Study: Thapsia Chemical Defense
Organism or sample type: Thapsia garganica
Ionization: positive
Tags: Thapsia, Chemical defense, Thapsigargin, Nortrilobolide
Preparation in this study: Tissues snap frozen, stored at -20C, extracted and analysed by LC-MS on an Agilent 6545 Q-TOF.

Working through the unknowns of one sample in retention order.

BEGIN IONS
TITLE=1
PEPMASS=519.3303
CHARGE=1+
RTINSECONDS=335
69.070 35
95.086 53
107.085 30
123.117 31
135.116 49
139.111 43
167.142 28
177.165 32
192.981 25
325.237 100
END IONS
Tentative composition C30H47O7+. Confidence 0.58.
Assigned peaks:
69.070 C5H9+
95.086 C7H11+
107.085 C8H11+
123.117 C9H15+
135.116 C10H15+
139.111 C9H15O+
167.142 C11H19O+
325.237 C19H33O4+

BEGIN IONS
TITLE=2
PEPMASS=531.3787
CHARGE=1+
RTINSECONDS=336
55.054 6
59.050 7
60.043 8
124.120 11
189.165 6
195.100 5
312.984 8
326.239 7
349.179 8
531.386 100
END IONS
Low-mass fragments fit 60.043 C2H6NO+, 59.050 C3H7O+, 55.054 C4H7+.

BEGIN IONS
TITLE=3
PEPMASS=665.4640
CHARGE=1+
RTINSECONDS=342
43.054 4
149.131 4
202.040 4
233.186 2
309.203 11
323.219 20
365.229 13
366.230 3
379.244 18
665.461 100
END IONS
Low-mass fragments fit 43.054 C3H7+.

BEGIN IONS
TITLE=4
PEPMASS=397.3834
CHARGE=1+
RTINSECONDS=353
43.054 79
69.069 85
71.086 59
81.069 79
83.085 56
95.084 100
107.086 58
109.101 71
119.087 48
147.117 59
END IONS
Tentative composition C29H49+. Confidence 0.54.
Assigned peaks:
43.054 C3H7+
69.069 C5H9+
71.086 C5H11+
81.069 C6H9+
83.085 C6H11+
107.086 C8H11+
109.101 C8H13+
147.117 C11H15+

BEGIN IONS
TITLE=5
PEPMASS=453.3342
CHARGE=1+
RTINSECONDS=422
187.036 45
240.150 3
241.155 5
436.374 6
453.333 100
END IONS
Tentative composition C28H46NaO3+. This ion alone may not settle the call. Confidence 0.79.
Assigned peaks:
187.036 C9H8NaO3+
241.155 C15H22NaO+
453.333 C28H46NaO3+ precursor
